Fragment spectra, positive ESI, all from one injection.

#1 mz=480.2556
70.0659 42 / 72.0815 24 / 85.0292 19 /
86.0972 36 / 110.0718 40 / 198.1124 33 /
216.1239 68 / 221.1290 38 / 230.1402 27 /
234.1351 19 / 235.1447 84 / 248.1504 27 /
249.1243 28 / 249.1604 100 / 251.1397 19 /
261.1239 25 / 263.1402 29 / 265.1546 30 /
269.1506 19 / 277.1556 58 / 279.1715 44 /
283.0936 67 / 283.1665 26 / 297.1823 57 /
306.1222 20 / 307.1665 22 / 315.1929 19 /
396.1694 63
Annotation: By mass alone: 110.0718 C5H8N3+, 86.0972 C5H12N+, 85.0292 C4H5O2+, 72.0815 C4H10N+, 70.0659 C4H8N+. Possible markers: 110.0718 (histidine immonium), 86.0972 (leucine or isoleucine immonium), 70.0659 (proline immonium). Elutes at 5.5 min.

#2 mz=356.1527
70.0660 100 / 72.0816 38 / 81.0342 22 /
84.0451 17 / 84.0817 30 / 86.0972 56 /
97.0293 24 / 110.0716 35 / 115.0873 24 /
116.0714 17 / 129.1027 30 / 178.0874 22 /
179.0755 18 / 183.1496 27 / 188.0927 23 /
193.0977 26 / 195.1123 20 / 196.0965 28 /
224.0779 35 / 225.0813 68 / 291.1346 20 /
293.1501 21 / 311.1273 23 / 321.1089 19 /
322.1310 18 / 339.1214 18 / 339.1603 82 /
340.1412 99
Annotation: By mass alone: 129.1027 C6H13N2O+, 116.0714 C5H10NO2+, 115.0873 C5H11N2O+, 110.0716 C5H8N3+, 97.0293 C5H5O2+, 86.0972 C5H12N+, 84.0817 C5H10N+, 84.0451 C4H6NO+, 81.0342 C5H5O+, 72.0816 C4H10N+, 70.0660 C4H8N+. Possible markers: 110.0716 (histidine immonium), 86.0972 (leucine or isoleucine immonium), 84.0817 (lysine or pipecolate immonium). Elutes at 5.5 min.

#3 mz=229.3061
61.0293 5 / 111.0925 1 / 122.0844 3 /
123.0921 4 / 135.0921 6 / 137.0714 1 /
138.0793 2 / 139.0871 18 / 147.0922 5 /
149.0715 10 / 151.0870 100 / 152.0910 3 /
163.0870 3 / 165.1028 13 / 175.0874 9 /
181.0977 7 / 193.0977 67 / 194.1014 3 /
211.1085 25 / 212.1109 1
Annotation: Not annotated. Elutes at 5.5 min.

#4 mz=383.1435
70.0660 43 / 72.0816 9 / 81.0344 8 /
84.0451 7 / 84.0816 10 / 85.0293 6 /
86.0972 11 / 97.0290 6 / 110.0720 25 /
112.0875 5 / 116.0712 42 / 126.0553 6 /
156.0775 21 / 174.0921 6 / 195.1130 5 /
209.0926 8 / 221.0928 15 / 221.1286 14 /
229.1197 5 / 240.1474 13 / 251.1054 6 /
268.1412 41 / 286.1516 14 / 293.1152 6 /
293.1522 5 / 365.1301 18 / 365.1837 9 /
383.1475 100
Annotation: Neutral losses: C6H10O5 to 221.0928. By mass alone: 156.0775 C6H10N3O2+, 126.0553 C6H8NO2+, 116.0712 C5H10NO2+, 112.0875 C5H10N3+, 110.0720 C5H8N3+, 97.0290 C5H5O2+, 86.0972 C5H12N+, 85.0293 C4H5O2+, 84.0816 C5H10N+, 84.0451 C4H6NO+, 81.0344 C5H5O+, 72.0816 C4H10N+, 70.0660 C4H8N+. Possible markers: 110.0720 (histidine immonium), 86.0972 (leucine or isoleucine immonium), 84.0816 (lysine or pipecolate immonium). Elutes at 5.5 min.

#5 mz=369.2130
70.0660 98 C4H8N+ / 72.0815 28 C4H10N+ / 81.0343 14 C5H5O+ /
84.0451 16 C4H6NO+ / 84.0814 23 C5H10N+ / 86.0973 18 C5H12N+ /
110.0720 27 C5H8N3+ / 116.0714 15 C5H10NO2+ / 126.0554 15 C6H8NO2+ /
128.0825 14 C5H10N3O+ / 156.0775 16 C6H10N3O2+ / 169.1343 40 C9H17N2O+ /
173.0928 25 C7H13N2O3+ / 189.0748 19 / 197.1294 32 C10H17N2O2+ /
207.1129 20 C11H15N2O2+ / 223.1088 38 C11H15N2O3+ / 224.0780 15 /
225.0835 22 / 237.1241 15 C12H17N2O3+ / 252.1356 17 C12H18N3O3+ /
270.1457 48 C12H20N3O4+ (loss of C5H9NO) / 291.0992 39 / 309.1093 32 /
333.1096 14 / 351.1188 100 / 351.1590 48 /
352.1515 34
Annotation: Likely formula C17H28N4O5 ([M+H]+, ion C17H29N4O5+). Elutes at 5.5 min.
Structure candidates for C17H28N4O5 [M+H]+, most likely first: Pro-Val-Gly-Pro, CC(C)C(NC(=O)C1CCCN1)C(=O)NCC(=O)N1CCCC1C(=O)O (13%) | CC(C)C(N)C(=O)N1CCCC1C(=O)N1CCCC1C(=O)NCC(=O)O (in silico) (9%) | CC(C)C(N)C(=O)N1CCCC1C(=O)NCC(=O)N1CCCC1C(=O)O (in silico) (4%) | none of these (74%)

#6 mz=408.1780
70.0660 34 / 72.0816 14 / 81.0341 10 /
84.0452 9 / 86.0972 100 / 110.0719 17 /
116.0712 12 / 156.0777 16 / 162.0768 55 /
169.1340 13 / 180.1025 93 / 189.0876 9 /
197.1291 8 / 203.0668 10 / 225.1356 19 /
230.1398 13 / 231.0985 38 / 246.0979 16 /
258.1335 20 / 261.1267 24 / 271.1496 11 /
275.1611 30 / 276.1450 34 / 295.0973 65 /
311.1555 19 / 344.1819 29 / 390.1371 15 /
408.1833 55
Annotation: By mass alone: 169.1340 C9H17N2O+, 162.0768 C6H12NO4+, 156.0777 C6H10N3O2+, 116.0712 C5H10NO2+, 110.0719 C5H8N3+, 86.0972 C5H12N+, 84.0452 C4H6NO+, 81.0341 C5H5O+, 72.0816 C4H10N+, 70.0660 C4H8N+. Possible markers: 110.0719 (histidine immonium), 86.0972 (leucine or isoleucine immonium), 70.0660 (proline immonium). Elutes at 5.5 min.

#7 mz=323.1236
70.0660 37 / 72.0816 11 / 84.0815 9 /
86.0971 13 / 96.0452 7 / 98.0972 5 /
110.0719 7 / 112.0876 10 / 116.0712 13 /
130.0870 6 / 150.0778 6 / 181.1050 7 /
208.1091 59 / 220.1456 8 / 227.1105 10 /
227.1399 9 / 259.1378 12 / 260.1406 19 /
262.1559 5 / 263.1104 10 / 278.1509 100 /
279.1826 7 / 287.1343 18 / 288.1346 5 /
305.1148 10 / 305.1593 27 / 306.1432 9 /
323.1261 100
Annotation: Ion formula probably C15H19N2O6+. This scan alone may not settle the call. Elutes at 5.5 min.

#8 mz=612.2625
70.0660 67 C4H8N+ / 73.0292 7 C3H5O2+ / 81.0342 7 C5H5O+ /
84.0452 21 C4H6NO+ / 84.0812 9 C5H10N+ / 85.0291 10 C4H5O2+ /
97.0291 8 C5H5O2+ / 101.0716 31 C4H9N2O+ / 102.0557 17 C4H8NO2+ /
110.0715 16 C5H8N3+ / 129.0658 15 C5H9N2O2+ / 130.0502 11 C5H8NO3+ /
147.0768 58 C5H11N2O3+ / 181.0977 12 C9H13N2O2+ / 199.1082 9 C9H15N2O3+ /
209.0923 21 C10H13N2O3+ / 212.1040 8 C9H14N3O3+ / 227.1034 31 C10H15N2O4+ /
240.0986 27 C10H14N3O4+ / 241.0827 13 C10H13N2O5+ / 244.1301 100 C10H18N3O4+ /
245.1139 55 C10H17N2O5+ / 257.1255 6 C10H17N4O4+ / 258.1084 19 C8H14N6O4+• /
355.1610 12 C14H27O10+ / 369.1405 8 C14H25O11+ / 373.1740 17 C15H25N4O7+ /
594.2354 7
Annotation: Ion formula probably C25H38N7O11+. Elutes at 5.5 min.

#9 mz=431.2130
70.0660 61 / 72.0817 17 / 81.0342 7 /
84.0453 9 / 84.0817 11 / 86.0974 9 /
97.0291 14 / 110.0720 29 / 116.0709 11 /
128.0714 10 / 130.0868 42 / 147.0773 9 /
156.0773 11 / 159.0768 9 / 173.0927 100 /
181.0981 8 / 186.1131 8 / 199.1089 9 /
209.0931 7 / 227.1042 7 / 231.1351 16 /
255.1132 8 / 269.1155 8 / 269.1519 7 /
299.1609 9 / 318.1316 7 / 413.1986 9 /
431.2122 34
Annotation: Tentative formulas, best first: C18H31N4O8+ (score 0.55, explains 88%). Top candidate: [M+H]+ of C18H30N4O8. If C18H31N4O8+: fragment formulas: 318.1316 C12H20N3O7+, 299.1609 C14H23N2O5+, 255.1132 C15H15N2O2+, 231.1351 C10H19N2O4+, 227.1042 C10H15N2O4+, 209.0931 C10H13N2O3+, 199.1089 C9H15N2O3+, 186.1131 C9H16NO3+, 181.0981 C9H13N2O2+, 173.0927 C7H13N2O3+, 159.0768 C6H11N2O3+, 156.0773 C6H10N3O2+, 147.0773 C5H11N2O3+, 130.0868 C6H12NO2+, 128.0714 C6H10NO2+, 116.0709 C5H10NO2+, 110.0720 C5H8N3+, 97.0291 C5H5O2+, 86.0974 C5H12N+, 84.0817 C5H10N+, 84.0453 C4H6NO+, 81.0342 C5H5O+, 72.0817 C4H10N+, 70.0660 C4H8N+. Elutes at 5.5 min.

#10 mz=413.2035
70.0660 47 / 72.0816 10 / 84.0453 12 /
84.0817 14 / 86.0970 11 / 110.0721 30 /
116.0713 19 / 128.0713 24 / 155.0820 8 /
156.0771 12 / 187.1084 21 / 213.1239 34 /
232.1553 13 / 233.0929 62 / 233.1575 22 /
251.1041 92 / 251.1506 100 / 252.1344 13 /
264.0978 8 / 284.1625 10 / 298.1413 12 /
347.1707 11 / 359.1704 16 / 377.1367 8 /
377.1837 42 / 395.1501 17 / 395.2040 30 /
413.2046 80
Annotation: Neutral losses: 2 H2O to 377.1837. By mass alone: 156.0771 C6H10N3O2+, 155.0820 C7H11N2O2+, 128.0713 C6H10NO2+, 116.0713 C5H10NO2+, 110.0721 C5H8N3+, 86.0970 C5H12N+, 84.0817 C5H10N+, 84.0453 C4H6NO+, 72.0816 C4H10N+, 70.0660 C4H8N+. Possible markers: 110.0721 (histidine immonium), 70.0660 (proline immonium). Elutes at 5.5 min.

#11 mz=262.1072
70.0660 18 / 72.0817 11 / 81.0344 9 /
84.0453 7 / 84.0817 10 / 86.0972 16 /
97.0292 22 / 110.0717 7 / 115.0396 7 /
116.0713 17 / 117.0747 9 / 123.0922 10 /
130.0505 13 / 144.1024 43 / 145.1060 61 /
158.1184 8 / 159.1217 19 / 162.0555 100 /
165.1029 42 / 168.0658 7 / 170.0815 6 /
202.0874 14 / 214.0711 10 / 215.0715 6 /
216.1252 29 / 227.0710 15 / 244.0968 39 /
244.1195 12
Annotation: Neutral losses: H2O to 244.0968, H2O + NH3 to 227.0710, C2H4O2 to 202.0874. By mass alone: 158.1184 C8H16NO2+, 144.1024 C7H14NO2+, 130.0505 C5H8NO3+, 123.0922 C7H11N2+, 116.0713 C5H10NO2+, 115.0396 C5H7O3+, 110.0717 C5H8N3+, 97.0292 C5H5O2+, 86.0972 C5H12N+, 84.0817 C5H10N+, 84.0453 C4H6NO+, 81.0344 C5H5O+, 70.0660 C4H8N+. Possible markers: 86.0972 (leucine or isoleucine immonium), 70.0660 (proline immonium). Elutes at 5.5 min.

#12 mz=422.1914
70.0660 20 C4H8N+ / 86.0972 7 C5H12N+ / 98.0608 3 /
110.0719 6 C5H8N3+ / 150.0925 4 / 154.0867 4 /
157.1340 4 C8H17N2O+ / 176.0923 12 C7H14NO4+ / 178.0869 100 C10H12NO2+ /
188.0923 8 C8H14NO4+ / 217.1191 55 C9H17N2O4+ / 221.1290 7 C12H17N2O2+ /
235.1448 24 C13H19N2O2+ / 247.1453 7 C14H19N2O2+ / 248.1507 3 /
249.1241 4 C13H17N2O3+ / 263.1399 9 C14H19N2O3+ / 265.1552 10 C14H21N2O3+ /
267.1342 5 C13H19N2O4+ / 269.1494 4 / 275.1398 4 C15H19N2O3+ /
283.1662 13 C14H23N2O4+ / 289.1777 4 / 290.1152 4 C14H16N3O4+ /
338.1720 21 C16H24N3O5+ (loss of C4H4O2) / 350.1722 4 C17H24N3O5+ (loss of C3H4O2) / 368.1831 5 C17H26N3O6+ (loss of C3H2O) /
422.1971 15 C20H28N3O7+ precursor
Annotation: Ion formula probably C20H28N3O7+. This scan alone may not settle the call. Elutes at 5.5 min.

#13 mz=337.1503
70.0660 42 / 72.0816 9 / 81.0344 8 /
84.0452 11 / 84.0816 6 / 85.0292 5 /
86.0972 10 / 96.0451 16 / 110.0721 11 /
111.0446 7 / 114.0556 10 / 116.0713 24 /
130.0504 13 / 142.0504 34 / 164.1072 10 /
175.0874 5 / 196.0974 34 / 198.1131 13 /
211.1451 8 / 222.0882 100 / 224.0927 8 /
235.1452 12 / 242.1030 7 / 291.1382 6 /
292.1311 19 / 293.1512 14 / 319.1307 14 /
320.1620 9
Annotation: Neutral losses: CH3NO to 292.1311. By mass alone: 142.0504 C6H8NO3+, 130.0504 C5H8NO3+, 116.0713 C5H10NO2+, 114.0556 C5H8NO2+, 111.0446 C6H7O2+, 110.0721 C5H8N3+, 96.0451 C5H6NO+, 86.0972 C5H12N+, 84.0816 C5H10N+, 84.0452 C4H6NO+, 81.0344 C5H5O+, 72.0816 C4H10N+, 70.0660 C4H8N+. Possible markers: 70.0660 (proline immonium). Tentative formulas, best first: C15H21N4O5+ (score 0.49, explains 92%). Elutes at 5.5 min.

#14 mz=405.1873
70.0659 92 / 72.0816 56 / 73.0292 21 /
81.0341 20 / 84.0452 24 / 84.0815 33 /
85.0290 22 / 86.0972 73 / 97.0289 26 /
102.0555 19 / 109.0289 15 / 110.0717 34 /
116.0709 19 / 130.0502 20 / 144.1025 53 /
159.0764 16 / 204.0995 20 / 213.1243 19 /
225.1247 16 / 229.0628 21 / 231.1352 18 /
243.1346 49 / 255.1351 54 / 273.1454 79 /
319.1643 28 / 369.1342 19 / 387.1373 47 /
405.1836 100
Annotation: Neutral losses: C5H8O4 to 273.1454, C6H12O6 to 225.1247. By mass alone: 144.1025 C7H14NO2+, 130.0502 C5H8NO3+, 116.0709 C5H10NO2+, 110.0717 C5H8N3+, 109.0289 C6H5O2+, 102.0555 C4H8NO2+, 97.0289 C5H5O2+, 86.0972 C5H12N+, 85.0290 C4H5O2+, 84.0815 C5H10N+, 84.0452 C4H6NO+, 81.0341 C5H5O+, 73.0292 C3H5O2+, 72.0816 C4H10N+, 70.0659 C4H8N+. Possible markers: 110.0717 (histidine immonium), 86.0972 (leucine or isoleucine immonium), 84.0815 (lysine or pipecolate immonium). Tentative formulas, best first: C17H29N2O9+ (score 0.30, explains 86%). Elutes at 5.5 min.

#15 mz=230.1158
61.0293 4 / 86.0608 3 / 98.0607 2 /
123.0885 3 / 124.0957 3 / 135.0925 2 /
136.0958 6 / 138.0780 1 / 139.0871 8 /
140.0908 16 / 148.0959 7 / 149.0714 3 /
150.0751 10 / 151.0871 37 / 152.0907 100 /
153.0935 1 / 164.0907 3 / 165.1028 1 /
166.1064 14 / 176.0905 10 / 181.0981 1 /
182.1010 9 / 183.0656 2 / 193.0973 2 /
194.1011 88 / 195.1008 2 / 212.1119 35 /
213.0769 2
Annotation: By mass alone: 151.0871 C8H11N2O+, 139.0871 C7H11N2O+. Elutes at 5.5 min.

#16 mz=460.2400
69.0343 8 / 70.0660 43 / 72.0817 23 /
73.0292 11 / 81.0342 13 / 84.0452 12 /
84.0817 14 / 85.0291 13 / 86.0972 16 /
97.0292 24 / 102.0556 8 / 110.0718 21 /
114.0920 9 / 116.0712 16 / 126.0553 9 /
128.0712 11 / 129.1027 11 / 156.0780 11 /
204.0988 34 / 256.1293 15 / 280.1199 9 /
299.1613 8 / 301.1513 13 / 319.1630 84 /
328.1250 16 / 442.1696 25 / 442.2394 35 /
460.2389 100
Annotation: By mass alone: 129.1027 C6H13N2O+, 128.0712 C6H10NO2+, 126.0553 C6H8NO2+, 116.0712 C5H10NO2+, 114.0920 C6H12NO+, 110.0718 C5H8N3+, 102.0556 C4H8NO2+, 97.0292 C5H5O2+, 86.0972 C5H12N+, 85.0291 C4H5O2+, 84.0817 C5H10N+, 84.0452 C4H6NO+, 81.0342 C5H5O+, 73.0292 C3H5O2+, 70.0660 C4H8N+, 69.0343 C4H5O+. Possible markers: 110.0718 (histidine immonium), 86.0972 (leucine or isoleucine immonium), 84.0817 (lysine or pipecolate immonium). Elutes at 5.5 min.

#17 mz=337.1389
70.0660 14 C4H8N+ / 72.0815 3 C4H10N+ / 81.0344 2 C5H5O+ /
84.0452 3 C4H6NO+ / 86.0973 3 C5H12N+ / 96.0451 5 C5H6NO+ /
110.0719 3 / 111.0447 2 C6H7O2+ / 114.0555 3 C5H8NO2+ /
116.0712 8 C5H10NO2+ / 130.0503 4 C5H8NO3+ / 142.0504 10 C6H8NO3+ /
144.1022 2 C7H14NO2+ / 164.1074 3 C10H14NO+ / 196.0974 9 C10H14NO3+ /
198.1126 4 C10H16NO3+ / 211.1438 2 / 222.0881 32 /
224.0942 2 / 235.1451 3 C13H19N2O2+ / 242.1030 2 C11H16NO5+ (loss of C5H5NO) /
291.1382 2 / 292.1310 5 / 293.1520 4 C15H21N2O4+ (loss of CO2) /
319.1285 5 / 320.1166 2 / 320.1613 3 /
337.1423 100 C16H21N2O6+ precursor
Annotation: Ion formula probably C16H21N2O6+. This scan alone may not settle the call. Elutes at 5.5 min.

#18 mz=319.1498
70.0659 5 C4H8N+ / 72.0816 6 C4H10N+ / 86.0972 21 C5H12N+ /
87.1005 5 / 88.0400 2 / 96.0451 3 /
98.0971 3 / 137.0603 4 C8H9O2+ / 140.0345 5 C6H6NO3+ /
144.1023 100 C7H14NO2+ / 145.1059 4 / 148.0609 3 /
152.0709 4 / 153.0550 6 C8H9O3+ / 158.1181 9 C8H16NO2+ /
166.0504 61 C8H8NO3+ / 167.0582 16 C8H9NO3+• / 176.0712 16 C10H10NO2+ /
178.0502 2 / 181.0858 2 / 185.1654 4 C10H21N2O+ /
186.1687 7 / 194.0816 10 C10H12NO3+ / 204.0992 3 /
224.0644 2 / 242.0815 3 / 273.1480 4 /
302.1029 16
Annotation: Likely formula C13H22N2O7 ([M+H]+, ion C13H23N2O7+). Elutes at 5.5 min.

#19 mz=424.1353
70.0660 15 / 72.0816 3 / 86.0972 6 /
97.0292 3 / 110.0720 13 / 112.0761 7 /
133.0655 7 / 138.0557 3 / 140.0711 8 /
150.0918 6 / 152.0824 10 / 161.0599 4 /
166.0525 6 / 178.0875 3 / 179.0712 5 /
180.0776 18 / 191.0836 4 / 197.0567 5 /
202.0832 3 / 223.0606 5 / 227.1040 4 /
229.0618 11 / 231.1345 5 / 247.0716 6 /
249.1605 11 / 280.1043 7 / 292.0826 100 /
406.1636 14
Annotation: By mass alone: 152.0824 C7H10N3O+, 150.0918 C9H12NO+, 140.0711 C7H10NO2+, 112.0761 C6H10NO+, 110.0720 C5H8N3+, 86.0972 C5H12N+, 70.0660 C4H8N+. Possible markers: 70.0660 (proline immonium). Tentative formulas, best first: C18H22N3O9+ (score 0.29, explains 90%). Elutes at 5.5 min.

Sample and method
Source given for the study: cereal vinegar sediment (food)
Mass spectrometer: Q Exactive HF-X
Sample metadata: extract: 80% methanol; method: positive mode, HSS T3, Q Exactive HF-X; material: cereal vinegar sediment
Study: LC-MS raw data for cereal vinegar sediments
Tags: cereal vinegar sediment, LC-MS
MassIVE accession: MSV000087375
